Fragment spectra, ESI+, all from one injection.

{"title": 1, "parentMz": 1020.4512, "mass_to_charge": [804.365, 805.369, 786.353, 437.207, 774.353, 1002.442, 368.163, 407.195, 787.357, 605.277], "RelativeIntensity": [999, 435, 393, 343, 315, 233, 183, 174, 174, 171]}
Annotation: Mass differences fit H2O to 1002.442. It comes off at 3.2 min.

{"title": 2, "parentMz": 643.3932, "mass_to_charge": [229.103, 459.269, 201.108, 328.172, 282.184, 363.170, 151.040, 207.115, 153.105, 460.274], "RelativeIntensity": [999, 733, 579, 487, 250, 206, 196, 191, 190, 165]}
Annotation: No annotation. It comes off at 4.0 min.

{"title": 3, "parentMz": 260.1969, "mass_to_charge": [130.086, 84.082, 147.113, 86.097, 130.050, 129.103, 124.999, 147.077, 85.084, 184.073], "RelativeIntensity": [999, 885, 578, 514, 296, 269, 186, 130, 114, 112], "ion": ["C6H12NO2+", "C5H10N+", "C6H15N2O2+", "C5H12N+", "C5H8NO3+", "C6H13N2O+", "", "C5H11N2O3+", "", ""]}
Annotation: Likely formula C12H25N3O3 ([M+H]+, ion C12H26N3O3+). Likely class: Carboxylic acids and derivatives. (p = 0.94). It comes off at 0.3 min.
Chance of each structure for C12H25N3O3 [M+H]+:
- isoleucyl-lysine, CCC(C)C(N)C(=O)NC(CCCCN)C(=O)O, p=20%
- leucyllysine, CC(C)CC(N)C(=O)NC(CCCCN)C(=O)O, p=12%
- other, p=68%

{"title": 4, "parentMz": 375.2239, "mass_to_charge": [201.124, 147.113, 130.087, 149.059, 129.103, 86.097, 84.082, 375.228, 141.102, 200.042], "RelativeIntensity": [999, 627, 403, 350, 305, 257, 237, 229, 143, 134], "ion": ["C9H17N2O3+", "C6H15N2O2+", "C6H12NO2+", "", "C6H13N2O+", "C5H12N+", "C5H10N+", "C16H31N4O6+ precursor", "C7H13N2O+", ""]}
Annotation: Tentatively aspartylisoleucyllysine, CCC(C)C(NC(=O)C(N)CC(=O)O)C(=O)NC(CCCCN)C(=O)O or a related isomer (C16H30N4O6, [M+H]+). Likely class: Polypeptides. (p = 0.52). It comes off at 0.4 min.
Chance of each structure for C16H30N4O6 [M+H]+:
- aspartylisoleucyllysine, CCC(C)C(NC(=O)C(N)CC(=O)O)C(=O)NC(CCCCN)C(=O)O, p=6%
- aspartylleucyllysine, CC(C)CC(NC(=O)C(N)CC(=O)O)C(=O)NC(CCCCN)C(=O)O, p=4%
- other, p=90%

{"title": 5, "parentMz": 787.4268, "mass_to_charge": [444.249, 231.098, 445.252, 787.428, 199.109, 427.223, 344.184, 246.146, 312.194, 294.184], "RelativeIntensity": [999, 298, 291, 196, 192, 135, 132, 122, 121, 116], "ion": ["", "", "", "C34H59N8O13+ precursor", "C9H15N2O3+", "", "", "", "", ""]}
Annotation: Likely formula C34H58N8O13 ([M+H]+, ion C34H59N8O13+). (p = 0.89). It comes off at 3.2 min.

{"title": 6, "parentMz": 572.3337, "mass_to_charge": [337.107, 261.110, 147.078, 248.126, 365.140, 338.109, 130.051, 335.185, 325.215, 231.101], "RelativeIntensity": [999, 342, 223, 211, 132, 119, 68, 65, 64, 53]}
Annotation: Tentative formulas, best first: C31H46N3O7+ 0.20. It comes off at 4.5 min.

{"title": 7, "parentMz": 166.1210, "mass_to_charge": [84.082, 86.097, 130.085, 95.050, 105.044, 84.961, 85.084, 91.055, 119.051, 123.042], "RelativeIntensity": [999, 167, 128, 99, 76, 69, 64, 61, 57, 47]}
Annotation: Fragments with one fitting formula: 86.097 C5H12N+, 84.082 C5H10N+. Commonly read as 86.097 (leucine or isoleucine immonium), 84.082 (lysine or pipecolate immonium), though other structures fit. Tentative formulas, best first: C10H16NO+ 0.41. It comes off at 0.3 min.

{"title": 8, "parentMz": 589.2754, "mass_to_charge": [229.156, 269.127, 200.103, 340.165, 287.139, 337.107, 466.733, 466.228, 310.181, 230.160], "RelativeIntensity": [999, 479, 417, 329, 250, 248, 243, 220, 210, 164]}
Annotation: Unknown. It comes off at 2.5 min.

{"title": 9, "parentMz": 210.1257, "mass_to_charge": [105.034, 149.060, 91.055, 126.055, 84.081, 130.087, 136.076, 95.050, 86.098, 119.051], "RelativeIntensity": [999, 697, 267, 144, 130, 122, 118, 115, 94, 84], "ion": ["C7H5O+", "C9H9O2+", "C7H7+", "C6H8NO2+", "C5H10N+", "C6H12NO2+", "C8H10NO+", "C6H7O+", "C5H12N+", "C8H7O+"]}
Annotation: Best ion formula, uncertain: C10H16N3O2+. This scan alone may not settle the call. (p = 0.75). It comes off at 0.4 min.

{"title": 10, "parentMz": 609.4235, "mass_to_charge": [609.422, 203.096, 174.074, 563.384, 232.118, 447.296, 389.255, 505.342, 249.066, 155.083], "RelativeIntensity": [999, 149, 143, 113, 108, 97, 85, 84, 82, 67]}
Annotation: Mass differences fit C2H6O to 563.384. It comes off at 10.5 min.

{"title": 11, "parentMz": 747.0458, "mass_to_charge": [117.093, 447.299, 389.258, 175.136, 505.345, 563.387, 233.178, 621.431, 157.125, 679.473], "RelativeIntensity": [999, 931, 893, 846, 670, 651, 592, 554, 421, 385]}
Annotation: Fragments with one fitting formula: 157.125 C9H17O2+, 117.093 C6H13O2+. It comes off at 9.4 min.

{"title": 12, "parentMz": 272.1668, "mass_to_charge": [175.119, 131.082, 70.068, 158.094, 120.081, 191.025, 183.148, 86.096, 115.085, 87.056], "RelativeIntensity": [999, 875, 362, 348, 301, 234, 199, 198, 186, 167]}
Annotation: Fragments with one fitting formula: 115.085 C5H11N2O+, 86.096 C5H12N+. Commonly read as 86.096 (leucine or isoleucine immonium), though other structures fit. It comes off at 0.5 min.

{"title": 13, "parentMz": 331.2341, "mass_to_charge": [149.060, 105.034, 130.086, 157.134, 147.113, 86.098, 150.063, 84.081, 129.102, 329.083], "RelativeIntensity": [999, 241, 139, 137, 133, 103, 100, 72, 58, 45], "ion": ["C9H9O2+", "C7H5O+", "C6H12NO2+", "C8H17N2O+", "C6H15N2O2+", "C5H12N+", "", "C5H10N+", "C6H13N2O+", ""]}
Annotation: Likely formula C15H30N4O4 ([M+H]+, ion C15H31N4O4+). Likely class: Polypeptides. This scan alone may not settle the call. (p = 0.91). It comes off at 0.3 min.
Chance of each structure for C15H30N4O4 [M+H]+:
- alanylisoleucyllysine, CCC(C)C(NC(=O)C(C)N)C(=O)NC(CCCCN)C(=O)O, p=8%
- alanylleucyllysine, CC(C)CC(NC(=O)C(C)N)C(=O)NC(CCCCN)C(=O)O, p=5%
- other, p=87%

{"title": 14, "parentMz": 599.4745, "mass_to_charge": [411.368, 412.370, 317.176, 597.478, 413.375, 318.179], "RelativeIntensity": [999, 326, 268, 50, 48, 45], "ion": ["C29H47O+", "", "C19H25O4+", "", "", ""]}
Annotation: Likely formula C38H62O5 ([M+H]+, ion C38H63O5+). (p = 0.74). It comes off at 10.2 min.
Chance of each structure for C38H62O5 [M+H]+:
- CCC(CCC(C)C1CCC2C3C(=O)C=C4CC(OC(=O)CCCCCCCC(=O)O)CCC4(C)C3CCC12C)C(C)C (in silico), p=15%
- other, p=85%

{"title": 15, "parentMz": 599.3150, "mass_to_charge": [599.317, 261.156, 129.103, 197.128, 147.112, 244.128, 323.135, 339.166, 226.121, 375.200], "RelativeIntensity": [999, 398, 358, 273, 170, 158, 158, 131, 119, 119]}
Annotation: Tentative formulas, best first: C24H47N4O13+ 0.24; C29H47N2O11+ 0.10. It comes off at 0.7 min.

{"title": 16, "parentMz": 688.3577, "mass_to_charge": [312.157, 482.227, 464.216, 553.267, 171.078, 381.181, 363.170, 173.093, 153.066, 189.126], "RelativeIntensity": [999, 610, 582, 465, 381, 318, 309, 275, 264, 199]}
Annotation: No annotation. It comes off at 2.9 min.

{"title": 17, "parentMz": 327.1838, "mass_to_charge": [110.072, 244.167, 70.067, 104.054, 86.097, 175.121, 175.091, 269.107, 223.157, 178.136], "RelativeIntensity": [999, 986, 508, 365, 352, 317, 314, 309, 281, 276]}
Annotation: Fragments with one fitting formula: 86.097 C5H12N+, 70.067 C4H8N+. Commonly read as 86.097 (leucine or isoleucine immonium), 70.067 (proline immonium), though other structures fit. It comes off at 2.9 min.

{"title": 18, "parentMz": 189.1234, "mass_to_charge": [84.081, 72.081, 130.087, 118.087, 141.102, 110.025, 86.098, 147.113, 113.107, 88.038], "RelativeIntensity": [999, 471, 269, 184, 162, 146, 124, 110, 103, 102], "ion": ["C5H10N+", "C4H10N+", "C6H12NO2+", "C5H12NO2+", "C7H13N2O+", "", "C5H12N+", "C6H15N2O2+", "C6H13N2+", "C3H6NO2+"]}
Annotation: Likely formula C8H16N2O3 ([M+H]+, ion C8H17N2O3+). Likely class: Carboxylic acids and derivatives. (p = 0.79). It comes off at 0.4 min.
Chance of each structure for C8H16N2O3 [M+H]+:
- N-alpha-acetyllysine, CC(=O)NC(CCCCN)C(=O)O, p=37%
- other, p=63%

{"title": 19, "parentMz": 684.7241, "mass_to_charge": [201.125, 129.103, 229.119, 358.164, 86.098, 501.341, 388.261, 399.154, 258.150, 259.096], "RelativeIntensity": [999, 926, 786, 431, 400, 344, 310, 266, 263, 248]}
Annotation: Fragments with one fitting formula: 86.098 C5H12N+. Commonly read as 86.098 (leucine or isoleucine immonium), though other structures fit. It comes off at 3.8 min.

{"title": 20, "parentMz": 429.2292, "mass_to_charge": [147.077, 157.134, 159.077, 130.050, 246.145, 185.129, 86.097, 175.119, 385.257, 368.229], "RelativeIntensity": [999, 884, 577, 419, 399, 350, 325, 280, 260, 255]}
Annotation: Fragments with one fitting formula: 86.097 C5H12N+. Commonly read as 86.097 (leucine or isoleucine immonium), though other structures fit. It comes off at 1.3 min.

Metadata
Organism: Homo sapiens
Instrument: maXis
Preparation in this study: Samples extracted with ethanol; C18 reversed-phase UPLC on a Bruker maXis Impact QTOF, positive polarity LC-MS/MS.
Material: oral cavity swab
Method: C18 RP-UPLC maXis Impact positive mode
Clinical group: healthy late preterm infant
MassIVE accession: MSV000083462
